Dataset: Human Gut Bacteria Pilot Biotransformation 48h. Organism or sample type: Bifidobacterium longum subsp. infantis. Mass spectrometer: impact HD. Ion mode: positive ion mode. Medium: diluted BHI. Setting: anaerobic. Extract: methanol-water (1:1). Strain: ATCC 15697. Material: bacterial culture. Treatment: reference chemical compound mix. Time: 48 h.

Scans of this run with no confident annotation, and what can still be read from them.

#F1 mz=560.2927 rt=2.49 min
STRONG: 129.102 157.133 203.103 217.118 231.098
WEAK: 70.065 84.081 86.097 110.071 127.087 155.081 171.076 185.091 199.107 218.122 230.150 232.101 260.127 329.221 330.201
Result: Likely formula C24H41N5O10 ([M+H]+, ion C24H42N5O10+).
Peak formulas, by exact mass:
70.065 C4H8N+
84.081 C5H10N+
86.097 C5H12N+
110.071 C5H8N3+
127.087 C6H11N2O+
129.102 C6H13N2O+
155.081 C7H11N2O2+
157.133 C8H17N2O+
171.076 C7H11N2O3+
185.091 C8H13N2O3+
199.107 C9H15N2O3+
203.103 C8H15N2O4+
217.118 C9H17N2O4+
230.150 C10H20N3O3+
231.098 C9H15N2O5+
330.201 C15H28N3O5+

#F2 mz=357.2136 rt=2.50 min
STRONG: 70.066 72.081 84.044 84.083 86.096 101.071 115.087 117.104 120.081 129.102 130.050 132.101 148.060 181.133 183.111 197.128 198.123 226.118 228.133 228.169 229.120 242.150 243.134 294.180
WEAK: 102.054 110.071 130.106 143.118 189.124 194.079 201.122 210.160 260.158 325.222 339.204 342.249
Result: Likely formula C16H28N4O5 ([M+H]+, ion C16H29N4O5+).
Peak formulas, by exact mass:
70.066 C4H8N+
72.081 C4H10N+
84.044 C4H6NO+
86.096 C5H12N+
101.071 C4H9N2O+
102.054 C4H8NO2+
110.071 C5H8N3+
120.081 C8H10N+
129.102 C6H13N2O+
130.050 C5H8NO3+
132.101 C6H14NO2+
143.118 C7H15N2O+
148.060 C5H10NO4+
181.133 C10H17N2O+
189.124 C8H17N2O3+
197.128 C10H17N2O2+
198.123 C9H16N3O2+
210.160 C11H20N3O+
226.118 C10H16N3O3+
228.133 C10H18N3O3+
229.120 C13H15N3O+•
242.150 C11H20N3O3+
243.134 C11H19N2O4+
294.180 C15H24N3O3+ loss of CH5NO2

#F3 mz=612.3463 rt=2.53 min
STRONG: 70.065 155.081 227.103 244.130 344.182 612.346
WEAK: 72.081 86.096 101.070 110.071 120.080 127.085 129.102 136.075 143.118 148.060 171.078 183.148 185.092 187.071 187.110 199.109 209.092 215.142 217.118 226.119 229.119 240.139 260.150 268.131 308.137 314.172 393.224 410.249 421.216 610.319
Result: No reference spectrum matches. Formula: undetermined. By mass alone: 143.118 C7H15N2O+, 136.075 C8H10NO+, 129.102 C6H13N2O+, 110.071 C5H8N3+, 86.096 C5H12N+, 72.081 C4H10N+, 70.065 C4H8N+.

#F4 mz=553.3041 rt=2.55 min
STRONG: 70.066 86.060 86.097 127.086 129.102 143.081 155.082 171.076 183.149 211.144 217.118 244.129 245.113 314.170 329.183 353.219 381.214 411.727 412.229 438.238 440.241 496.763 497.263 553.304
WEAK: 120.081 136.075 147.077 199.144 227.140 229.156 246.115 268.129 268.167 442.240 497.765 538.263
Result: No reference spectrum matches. Formula: undetermined. By mass alone: 171.076 C7H11N2O3+, 143.081 C6H11N2O2+, 86.060 C4H8NO+, 70.066 C4H8N+.

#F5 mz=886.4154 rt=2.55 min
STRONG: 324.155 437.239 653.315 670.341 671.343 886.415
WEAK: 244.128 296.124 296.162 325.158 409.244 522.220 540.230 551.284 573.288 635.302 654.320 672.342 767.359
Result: Likely formula C37H59N9O16 ([M+H]+, ion C37H60N9O16+).
Peak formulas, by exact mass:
244.128 C10H18N3O4+
296.162 C15H18N7+
886.415 C37H60N9O16+ precursor

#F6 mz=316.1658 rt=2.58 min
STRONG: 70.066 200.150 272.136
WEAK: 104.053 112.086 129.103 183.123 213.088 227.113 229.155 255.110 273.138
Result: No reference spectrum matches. Formula: undetermined. By mass alone: 129.103 C6H13N2O+, 112.086 C5H10N3+, 70.066 C4H8N+.

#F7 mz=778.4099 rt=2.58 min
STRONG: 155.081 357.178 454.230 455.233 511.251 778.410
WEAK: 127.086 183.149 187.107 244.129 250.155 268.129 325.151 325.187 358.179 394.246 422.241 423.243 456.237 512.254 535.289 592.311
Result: Likely formula C35H55N9O11 ([M+H]+, ion C35H56N9O11+).
Peak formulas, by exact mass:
127.086 C6H11N2O+
155.081 C7H11N2O2+
183.149 C10H19N2O+
187.107 C8H15N2O3+
250.155 C13H20N3O2+
268.129 C12H18N3O4+
778.410 C35H56N9O11+ precursor
Ranked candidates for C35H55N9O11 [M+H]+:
CC(C)CC(NC(=O)C1CCCN1C(=O)CN)C(=O)NCC(=O)N1CCCC1C(=O)N1CC(O)CC1C(=O)NCC(=O)N1CCCC1C(=O)NC(C)C(=O)O (in silico): 0.11
other: 0.89

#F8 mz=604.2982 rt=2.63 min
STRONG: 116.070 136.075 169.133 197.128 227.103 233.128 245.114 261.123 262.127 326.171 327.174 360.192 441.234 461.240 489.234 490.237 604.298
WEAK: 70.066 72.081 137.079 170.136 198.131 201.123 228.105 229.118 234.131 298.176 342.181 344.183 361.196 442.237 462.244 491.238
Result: Likely beta-casochemotide-1, CC(C)C(NC(=O)C1CCCN1C(=O)C(N)Cc1ccc(O)cc1)C(=O)NC(CCC(=O)O)C(=O)N1CCCC1C(=O)O or a close isomer (C29H41N5O9, [M+H]+). Likely class: Polypeptides.
Peak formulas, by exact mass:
70.066 C4H8N+
72.081 C4H10N+
116.070 C5H10NO2+
136.075 C8H10NO+
169.133 C9H17N2O+
197.128 C10H17N2O2+
201.123 C9H17N2O3+
227.103 C10H15N2O4+
229.118 C10H17N2O4+
233.128 C13H17N2O2+
245.114 C10H17N2O5+
261.123 C14H17N2O3+
298.176 C14H24N3O4+
326.171 C15H24N3O5+
342.181 C19H24N3O3+
360.192 C19H26N3O4+
441.234 C20H33N4O7+
461.240 C23H33N4O6+
489.234 C24H33N4O7+
604.298 C29H42N5O9+ precursor
Ranked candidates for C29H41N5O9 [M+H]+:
beta-casochemotide-1, CC(C)C(NC(=O)C1CCCN1C(=O)C(N)Cc1ccc(O)cc1)C(=O)NC(CCC(=O)O)C(=O)N1CCCC1C(=O)O: 0.74
other: 0.26

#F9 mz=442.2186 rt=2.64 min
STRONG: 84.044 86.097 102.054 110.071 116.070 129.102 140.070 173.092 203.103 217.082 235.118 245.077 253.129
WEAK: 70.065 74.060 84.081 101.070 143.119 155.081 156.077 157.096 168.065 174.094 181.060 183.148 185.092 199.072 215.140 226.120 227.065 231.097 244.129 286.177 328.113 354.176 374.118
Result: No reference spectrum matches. Candidate ion formulas, none certain: C20H32N3O8+ 0.44. By mass alone: 173.092 C7H13N2O3+, 140.070 C7H10NO2+, 129.102 C6H13N2O+, 116.070 C5H10NO2+, 110.071 C5H8N3+, 102.054 C4H8NO2+, 86.097 C5H12N+, 84.081 C5H10N+, 84.044 C4H6NO+, 74.060 C3H8NO+, 70.065 C4H8N+.

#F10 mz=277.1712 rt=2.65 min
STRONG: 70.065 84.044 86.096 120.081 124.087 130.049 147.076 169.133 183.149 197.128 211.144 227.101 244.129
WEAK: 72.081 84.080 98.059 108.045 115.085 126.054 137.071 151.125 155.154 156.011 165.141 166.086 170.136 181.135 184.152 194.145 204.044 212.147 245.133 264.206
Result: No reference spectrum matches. Formula: undetermined. By mass alone: 155.154 C9H19N2+, 120.081 C8H10N+, 86.096 C5H12N+, 72.081 C4H10N+, 70.065 C4H8N+.

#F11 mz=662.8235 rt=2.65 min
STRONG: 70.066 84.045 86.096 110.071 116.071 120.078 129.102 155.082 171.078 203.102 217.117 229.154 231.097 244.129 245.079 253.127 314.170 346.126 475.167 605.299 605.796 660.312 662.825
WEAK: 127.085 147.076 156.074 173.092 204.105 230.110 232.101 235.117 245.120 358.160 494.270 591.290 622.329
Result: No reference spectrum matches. Formula: undetermined. By mass alone: 155.082 C7H11N2O2+, 147.076 C5H11N2O3+, 129.102 C6H13N2O+, 116.071 C5H10NO2+, 110.071 C5H8N3+, 86.096 C5H12N+.

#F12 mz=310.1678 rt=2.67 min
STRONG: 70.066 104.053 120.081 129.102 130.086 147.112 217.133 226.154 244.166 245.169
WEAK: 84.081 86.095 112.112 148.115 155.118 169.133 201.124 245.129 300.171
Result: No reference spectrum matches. Formula: undetermined. By mass alone: 155.118 C8H15N2O+, 130.086 C6H12NO2+, 120.081 C8H10N+, 112.112 C7H14N+, 84.081 C5H10N+.

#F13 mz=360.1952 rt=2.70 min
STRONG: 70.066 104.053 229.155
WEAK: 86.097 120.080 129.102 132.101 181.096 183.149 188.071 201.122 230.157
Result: Tentatively Met-Pro-Ile, CCC(C)C(NC(=O)C1CCCN1C(=O)C(N)CCSC)C(=O)O or a related isomer (C16H29N3O4S, [M+H]+).
Peak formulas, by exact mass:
70.066 C4H8N+
86.097 C5H12N+
104.053 C4H10NS+
120.080 C8H10N+
129.102 C6H13N2O+
132.101 C6H14NO2+
181.096 C9H13N2O2+
183.149 C10H19N2O+
188.071 C11H10NO2+
229.155 C11H21N2O3+
Ranked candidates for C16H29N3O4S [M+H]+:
Met-Pro-Ile, CCC(C)C(NC(=O)C1CCCN1C(=O)C(N)CCSC)C(=O)O: 0.11
Met-Pro-Leu, CSCCC(N)C(=O)N1CCCC1C(=O)NC(CC(C)C)C(=O)O: 0.05
other: 0.84

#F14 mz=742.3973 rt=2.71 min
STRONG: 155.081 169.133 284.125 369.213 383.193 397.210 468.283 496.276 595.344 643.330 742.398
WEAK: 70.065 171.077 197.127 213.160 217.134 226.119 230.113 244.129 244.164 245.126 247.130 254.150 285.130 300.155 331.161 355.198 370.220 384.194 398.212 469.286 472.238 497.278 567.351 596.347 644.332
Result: Tentatively CCC(C)C(NC(=O)C(CCC(=O)O)NC(=O)CNC(=O)C1CCCN1C(=O)C(N)C(C)C)C(=O)NC(C(=O)NC(CCC(=O)O)C(=O)O)C(C)C or a related isomer (C33H55N7O12, [M+H]+).
Peak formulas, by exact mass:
70.065 C4H8N+
155.081 C7H11N2O2+
169.133 C9H17N2O+
171.077 C7H11N2O3+
197.127 C8H15N5O+•
213.160 C11H21N2O2+
217.134 C13H17N2O+
230.113 C9H16N3O4+
247.130 C11H15N6O+
254.150 C12H20N3O3+
331.161 C13H23N4O6+
369.213 C17H29N4O5+
370.220 C15H28N7O4+
643.330 C28H47N6O11+ loss of C5H9NO
742.398 C33H56N7O12+ precursor
Ranked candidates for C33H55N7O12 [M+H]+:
CCC(C)C(NC(=O)C(CCC(=O)O)NC(=O)CNC(=O)C1CCCN1C(=O)C(N)C(C)C)C(=O)NC(C(=O)NC(CCC(=O)O)C(=O)O)C(C)C: 0.60
CC(C)CC(NC(=O)C(CCC(=O)O)NC(=O)CNC(=O)C1CCCN1C(=O)C(N)C(C)C)C(=O)NC(C(=O)NC(CCC(=O)O)C(=O)O)C(C)C (in silico): 0.03
other: 0.37

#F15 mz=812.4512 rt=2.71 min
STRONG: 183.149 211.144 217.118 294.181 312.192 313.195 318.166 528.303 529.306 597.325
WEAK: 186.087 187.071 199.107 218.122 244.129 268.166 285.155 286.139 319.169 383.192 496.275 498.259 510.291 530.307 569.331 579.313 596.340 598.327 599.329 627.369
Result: Likely formula C36H61N9O12 ([M+H]+, ion C36H62N9O12+).
Peak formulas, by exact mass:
183.149 C10H19N2O+
186.087 C7H12N3O3+
187.071 C7H11N2O4+
199.107 C9H15N2O3+
211.144 C11H19N2O2+
217.118 C9H17N2O4+
244.129 C10H18N3O4+
268.166 C13H22N3O3+
286.139 C12H20N3O5+
294.181 C15H24N3O3+
498.259 C27H36N3O6+
